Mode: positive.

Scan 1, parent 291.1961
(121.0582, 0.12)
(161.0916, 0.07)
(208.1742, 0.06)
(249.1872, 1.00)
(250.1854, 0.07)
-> Mass differences fit C2H2O to 249.1872. Tentative formulas, best first: C18H27O3+ (36% of fragment height). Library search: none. Elutes at 26.3 min.

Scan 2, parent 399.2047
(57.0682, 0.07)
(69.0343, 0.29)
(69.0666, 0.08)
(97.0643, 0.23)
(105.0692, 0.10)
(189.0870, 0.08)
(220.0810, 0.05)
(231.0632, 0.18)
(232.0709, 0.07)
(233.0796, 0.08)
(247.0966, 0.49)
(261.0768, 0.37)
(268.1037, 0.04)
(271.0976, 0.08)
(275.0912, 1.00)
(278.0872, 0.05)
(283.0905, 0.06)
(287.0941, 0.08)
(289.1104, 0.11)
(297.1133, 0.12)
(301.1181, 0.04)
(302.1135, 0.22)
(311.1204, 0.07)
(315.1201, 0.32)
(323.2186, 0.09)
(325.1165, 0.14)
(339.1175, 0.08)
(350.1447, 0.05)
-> Fragments with one fitting formula: 57.0682 C4H9+. Tentative formulas, best first: C21H27N4O4+ (93% of fragment height). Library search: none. Elutes at 26.4 min.

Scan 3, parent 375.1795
(55.0528, 0.14) C4H7+
(69.0702, 0.05) C5H9+
(103.0501, 0.05)
(115.0723, 0.05)
(176.0863, 0.34)
(187.1066, 0.04)
(203.0930, 0.11) C9H15O5+ (loss of C12H12O)
(204.0777, 0.06)
(215.0390, 0.04)
(218.0859, 0.06)
(219.0539, 0.06)
(221.0857, 0.07)
(243.1190, 0.15) C19H15+ (loss of C2H12O6)
(244.1377, 0.12)
(257.0768, 0.06)
(261.0637, 0.09)
(273.0914, 0.05) C19H13O2+ (loss of C2H14O4)
(273.8841, 0.05)
(274.0831, 0.21)
(275.0885, 0.20) C15H15O5+ (loss of C6H12O)
(287.1613, 1.00) C18H23O3+ (loss of C3H4O3)
(301.1093, 0.08) C17H17O5+ (loss of C4H10O)
(339.1490, 0.07)
-> Ion formula probably C21H27O6+. Elutes at 26.4 min.

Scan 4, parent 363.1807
(67.0532, 0.33) C5H7+
(81.0709, 0.16) C6H9+
(83.0858, 0.44) C6H11+
(109.0942, 0.22)
(134.0939, 0.04)
(145.0994, 0.10) C11H13+
(147.0423, 0.44) C9H7O2+
(203.0414, 0.06)
(209.0817, 0.05) C11H13O4+ (loss of C9H14O2)
(220.8530, 0.05)
(221.0387, 0.61)
(229.0786, 0.46)
(235.0616, 0.72) C12H11O5+ (loss of C8H16O)
(247.0610, 0.50) C13H11O5+ (loss of C7H16O)
(259.0994, 0.06)
(263.0836, 0.41)
(271.1283, 0.04)
(277.1059, 0.48) C15H17O5+ (loss of C5H10O)
(289.1082, 0.32) C16H17O5+ (loss of C4H10O)
(313.1382, 0.06)
(315.1211, 0.07) C18H19O5+ (loss of C2H8O)
(345.1698, 1.00) C20H25O5+ (loss of H2O)
(345.6741, 0.05)
(345.8237, 0.06)
-> Ion formula probably C20H27O6+. Elutes at 26.3 min.

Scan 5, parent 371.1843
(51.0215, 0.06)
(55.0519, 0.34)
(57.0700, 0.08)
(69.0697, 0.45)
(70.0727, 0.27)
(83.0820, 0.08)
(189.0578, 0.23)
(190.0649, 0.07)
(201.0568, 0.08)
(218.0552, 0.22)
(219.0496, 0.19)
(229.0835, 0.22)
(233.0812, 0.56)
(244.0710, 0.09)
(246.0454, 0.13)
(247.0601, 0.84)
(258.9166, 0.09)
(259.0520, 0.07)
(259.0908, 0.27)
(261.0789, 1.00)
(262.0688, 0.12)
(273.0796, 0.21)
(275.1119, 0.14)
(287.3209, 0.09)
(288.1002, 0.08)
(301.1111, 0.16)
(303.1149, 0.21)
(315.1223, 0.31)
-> Mass differences fit C4H8 to 315.1223. Fragments with one fitting formula: 69.0697 C5H9+, 57.0700 C4H9+. No formula scored well. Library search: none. Elutes at 26.5 min.

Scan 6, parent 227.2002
(55.0512, 0.16)
(57.0308, 0.31)
(57.0699, 1.00) C4H9+ (loss of C10H18O2)
(69.0710, 0.84) C5H9+ (loss of C9H18O2)
(81.0697, 0.16) C6H9+ (loss of C8H18O2)
(97.0932, 0.05)
(107.0807, 0.45)
(121.0996, 0.09) C9H13+ (loss of C5H14O2)
(138.8589, 0.06)
(139.1132, 0.24) C9H15O+ (loss of C5H12O)
(198.0220, 0.19)
-> Ion formula probably C14H27O2+. Elutes at 26.6 min.

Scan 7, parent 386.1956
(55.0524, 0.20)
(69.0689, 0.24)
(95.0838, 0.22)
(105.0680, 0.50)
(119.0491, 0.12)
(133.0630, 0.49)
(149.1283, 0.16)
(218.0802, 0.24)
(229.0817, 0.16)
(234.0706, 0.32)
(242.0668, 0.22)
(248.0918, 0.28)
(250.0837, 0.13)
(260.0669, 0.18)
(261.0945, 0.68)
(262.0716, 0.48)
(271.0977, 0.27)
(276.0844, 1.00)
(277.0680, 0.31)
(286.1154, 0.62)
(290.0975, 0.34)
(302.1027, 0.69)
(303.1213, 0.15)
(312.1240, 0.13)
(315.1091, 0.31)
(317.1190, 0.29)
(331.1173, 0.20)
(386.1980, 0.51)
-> Tentative formulas, best first: C15H33NO8P+ (78% of fragment height). If right, neutral C15H32NO8P, [M+H]+. If C15H33NO8P+: fragment formulas: 303.1213 C10H24O8P+, 302.1027 C9H21NO8P+, 290.0975 C8H21NO8P+, 276.0844 C7H19NO8P+, 248.0918 C6H19NO7P+, 234.0706 C5H17NO7P+, 229.0817 C7H18O6P+, 218.0802 C5H17NO6P+, 133.0630 C9H9O+, 119.0491 C8H7O+, 105.0680 C8H9+, 95.0838 C7H11+, 69.0689 C5H9+, 55.0524 C4H7+. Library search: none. Elutes at 26.6 min.

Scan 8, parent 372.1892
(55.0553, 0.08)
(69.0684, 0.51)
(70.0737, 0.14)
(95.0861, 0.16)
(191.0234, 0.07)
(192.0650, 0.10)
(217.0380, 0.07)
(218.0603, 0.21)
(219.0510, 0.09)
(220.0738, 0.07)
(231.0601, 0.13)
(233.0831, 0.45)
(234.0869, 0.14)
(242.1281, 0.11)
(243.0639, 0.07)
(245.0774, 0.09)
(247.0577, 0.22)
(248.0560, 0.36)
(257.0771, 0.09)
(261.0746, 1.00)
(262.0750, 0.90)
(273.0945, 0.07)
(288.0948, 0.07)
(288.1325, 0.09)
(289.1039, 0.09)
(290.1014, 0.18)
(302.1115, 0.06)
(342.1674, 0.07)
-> Tentatively Furaquinocin C, COC1=C(C)C(=O)c2c(cc(O)c3c2OC(C)C3(C)CCC=C(C)C)C1=O (C22H26O5, [M+H]+). What was isolated is the M+1 isotope of that ion. Elutes at 26.5 min.

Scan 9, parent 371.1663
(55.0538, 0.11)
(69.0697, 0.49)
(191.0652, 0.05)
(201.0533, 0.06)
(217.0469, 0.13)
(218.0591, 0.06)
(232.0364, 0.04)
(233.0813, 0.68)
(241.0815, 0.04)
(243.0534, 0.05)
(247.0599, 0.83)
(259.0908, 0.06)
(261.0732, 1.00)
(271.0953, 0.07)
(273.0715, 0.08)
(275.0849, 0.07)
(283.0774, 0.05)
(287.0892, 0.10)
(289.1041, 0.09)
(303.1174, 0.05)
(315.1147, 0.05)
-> Fragments with one fitting formula: 69.0697 C5H9+, 55.0538 C4H7+. No formula scored well. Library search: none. Elutes at 26.5 min.

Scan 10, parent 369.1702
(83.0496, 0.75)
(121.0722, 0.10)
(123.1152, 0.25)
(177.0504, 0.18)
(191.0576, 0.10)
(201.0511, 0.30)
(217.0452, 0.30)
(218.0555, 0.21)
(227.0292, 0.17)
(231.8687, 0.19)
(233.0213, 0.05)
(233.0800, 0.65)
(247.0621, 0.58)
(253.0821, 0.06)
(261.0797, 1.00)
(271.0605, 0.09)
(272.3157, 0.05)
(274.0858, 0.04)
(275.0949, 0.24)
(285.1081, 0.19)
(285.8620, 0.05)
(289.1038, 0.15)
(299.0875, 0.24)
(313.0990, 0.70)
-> Ion formula probably C22H25O5+. Much of the strong signal is not assigned to this ion. Elutes at 26.2 min.

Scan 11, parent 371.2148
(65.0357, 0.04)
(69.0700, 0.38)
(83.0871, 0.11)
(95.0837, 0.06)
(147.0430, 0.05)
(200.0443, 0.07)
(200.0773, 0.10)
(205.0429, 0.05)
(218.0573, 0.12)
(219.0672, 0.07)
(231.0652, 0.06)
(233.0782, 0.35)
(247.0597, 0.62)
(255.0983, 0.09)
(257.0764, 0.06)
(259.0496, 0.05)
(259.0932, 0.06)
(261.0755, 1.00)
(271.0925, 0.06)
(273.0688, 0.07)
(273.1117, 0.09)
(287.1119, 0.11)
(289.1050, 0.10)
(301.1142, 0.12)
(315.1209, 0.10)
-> Fragments with one fitting formula: 83.0871 C6H11+, 69.0700 C5H9+. No formula scored well. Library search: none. Elutes at 26.5 min.

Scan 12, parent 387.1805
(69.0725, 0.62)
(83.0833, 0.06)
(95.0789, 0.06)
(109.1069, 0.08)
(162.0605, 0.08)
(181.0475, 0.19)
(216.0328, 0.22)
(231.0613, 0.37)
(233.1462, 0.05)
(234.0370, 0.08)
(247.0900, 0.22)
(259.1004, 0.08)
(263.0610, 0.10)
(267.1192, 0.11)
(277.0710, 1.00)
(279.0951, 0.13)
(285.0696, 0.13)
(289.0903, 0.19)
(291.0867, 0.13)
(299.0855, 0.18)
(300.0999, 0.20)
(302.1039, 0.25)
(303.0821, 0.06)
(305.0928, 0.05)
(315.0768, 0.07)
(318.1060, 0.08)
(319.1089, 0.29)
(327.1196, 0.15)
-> Ion formula probably C22H27O6+. A better scan would help confirm this. Much of the strong signal is not assigned to this ion. Elutes at 26.6 min.

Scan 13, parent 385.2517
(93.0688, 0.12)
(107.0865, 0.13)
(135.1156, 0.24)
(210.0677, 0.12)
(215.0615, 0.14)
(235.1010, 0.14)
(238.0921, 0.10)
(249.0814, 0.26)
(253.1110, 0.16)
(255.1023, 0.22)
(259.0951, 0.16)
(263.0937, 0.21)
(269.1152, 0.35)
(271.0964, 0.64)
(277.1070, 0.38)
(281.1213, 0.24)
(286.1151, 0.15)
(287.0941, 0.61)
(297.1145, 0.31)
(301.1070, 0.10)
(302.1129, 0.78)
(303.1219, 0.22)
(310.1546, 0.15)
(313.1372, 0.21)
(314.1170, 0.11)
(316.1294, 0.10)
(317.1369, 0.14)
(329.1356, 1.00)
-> Fragments with one fitting formula: 107.0865 C8H11+. No formula scored well. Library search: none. Elutes at 26.4 min.

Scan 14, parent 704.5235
(57.0735, 0.28)
(69.0701, 0.32) C5H9+
(77.0382, 0.31) C6H5+
(83.0834, 0.15)
(85.0970, 0.08)
(95.0853, 1.00) C7H11+
(97.1006, 0.14) C7H13+
(109.0951, 0.34)
(111.1180, 0.16) C8H15+
(113.1270, 0.22)
(123.1162, 0.12) C9H15+
(247.1396, 0.06)
(294.2794, 0.05) C19H36NO+
(563.4866, 0.36)
-> Ion formula probably C38H75NO8P+. A better scan would help confirm this. Elutes at 26.2 min.

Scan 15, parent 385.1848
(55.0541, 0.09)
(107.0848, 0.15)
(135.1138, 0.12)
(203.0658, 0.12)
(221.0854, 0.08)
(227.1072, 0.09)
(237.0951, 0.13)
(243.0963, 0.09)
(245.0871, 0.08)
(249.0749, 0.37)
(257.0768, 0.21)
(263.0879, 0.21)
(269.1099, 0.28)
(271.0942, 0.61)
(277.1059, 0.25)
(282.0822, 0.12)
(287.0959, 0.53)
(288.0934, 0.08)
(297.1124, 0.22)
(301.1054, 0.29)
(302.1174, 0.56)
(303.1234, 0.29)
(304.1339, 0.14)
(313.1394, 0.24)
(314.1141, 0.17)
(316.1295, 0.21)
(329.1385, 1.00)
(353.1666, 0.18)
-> Fragments with one fitting formula: 55.0541 C4H7+. No formula scored well. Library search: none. Elutes at 26.4 min.

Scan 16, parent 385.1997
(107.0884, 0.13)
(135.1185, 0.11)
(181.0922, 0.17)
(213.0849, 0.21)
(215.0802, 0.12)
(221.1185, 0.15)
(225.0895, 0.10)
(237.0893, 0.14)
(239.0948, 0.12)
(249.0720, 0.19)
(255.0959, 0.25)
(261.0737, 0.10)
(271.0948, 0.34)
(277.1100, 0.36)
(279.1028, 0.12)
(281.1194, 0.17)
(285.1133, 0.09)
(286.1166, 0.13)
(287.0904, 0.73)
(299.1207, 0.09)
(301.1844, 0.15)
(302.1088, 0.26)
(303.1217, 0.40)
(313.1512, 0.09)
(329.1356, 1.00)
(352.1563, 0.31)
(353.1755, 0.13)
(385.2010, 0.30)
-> Mass differences fit CH4O to 353.1755, C4H8 to 329.1356. Fragments with one fitting formula: 135.1185 C10H15+. No formula scored well. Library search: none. Elutes at 26.5 min.

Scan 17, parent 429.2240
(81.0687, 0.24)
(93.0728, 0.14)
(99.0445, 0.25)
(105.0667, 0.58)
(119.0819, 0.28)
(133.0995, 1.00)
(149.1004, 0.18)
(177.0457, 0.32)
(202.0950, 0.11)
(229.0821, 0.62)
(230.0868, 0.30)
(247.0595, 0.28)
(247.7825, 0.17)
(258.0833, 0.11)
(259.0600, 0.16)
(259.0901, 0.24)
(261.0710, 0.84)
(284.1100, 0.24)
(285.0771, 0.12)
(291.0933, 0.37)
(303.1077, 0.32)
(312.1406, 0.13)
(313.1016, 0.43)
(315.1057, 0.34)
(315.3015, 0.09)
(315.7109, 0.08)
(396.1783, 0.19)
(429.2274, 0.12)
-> Tentative formulas, best first: C20H33N2O8+ (85% of fragment height). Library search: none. Elutes at 26.2 min.

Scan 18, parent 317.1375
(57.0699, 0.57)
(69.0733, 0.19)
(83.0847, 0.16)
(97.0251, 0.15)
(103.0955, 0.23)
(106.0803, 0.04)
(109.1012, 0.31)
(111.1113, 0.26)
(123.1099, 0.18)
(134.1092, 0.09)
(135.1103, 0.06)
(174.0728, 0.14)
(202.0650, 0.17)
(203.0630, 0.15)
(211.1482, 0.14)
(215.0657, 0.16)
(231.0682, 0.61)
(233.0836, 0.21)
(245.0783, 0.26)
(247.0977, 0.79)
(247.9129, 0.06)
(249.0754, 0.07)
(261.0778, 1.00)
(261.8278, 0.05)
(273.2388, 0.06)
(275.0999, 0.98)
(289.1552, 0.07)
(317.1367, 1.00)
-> Fragments with one fitting formula: 83.0847 C6H11+, 57.0699 C4H9+. No formula scored well. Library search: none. Elutes at 26.1 min.

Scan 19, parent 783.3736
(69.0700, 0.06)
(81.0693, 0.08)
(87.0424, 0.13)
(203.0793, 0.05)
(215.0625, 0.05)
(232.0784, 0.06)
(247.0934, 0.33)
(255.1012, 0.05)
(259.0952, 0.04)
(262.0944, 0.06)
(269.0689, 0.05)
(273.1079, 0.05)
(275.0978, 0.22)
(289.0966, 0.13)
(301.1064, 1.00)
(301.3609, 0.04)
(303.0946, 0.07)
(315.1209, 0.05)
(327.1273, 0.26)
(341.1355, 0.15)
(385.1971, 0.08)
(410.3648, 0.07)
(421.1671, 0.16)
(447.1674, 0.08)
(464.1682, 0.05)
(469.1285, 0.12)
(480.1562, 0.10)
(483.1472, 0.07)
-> Fragments with one fitting formula: 87.0424 C4H7O2+, 69.0700 C5H9+. No formula scored well. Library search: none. Elutes at 26.3 min.

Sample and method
Source: Streptomyces sp.
Mass spectrometer: 6530A Q-TOF LC/MS
Preparation in this study: Bacterial extracts at 300 ng/uL, 2 uL injection, reverse phase C18 LC, positive electrospray ionization on an Agilent 6530A Q-TOF.
This injection: latitude and longitude as deposited: 18.06 N, 89.48 W; strain: KL118A
Study: Mexican Actinobacterial Isolates
Keywords: Streptomyces, Nocardia, Natural products
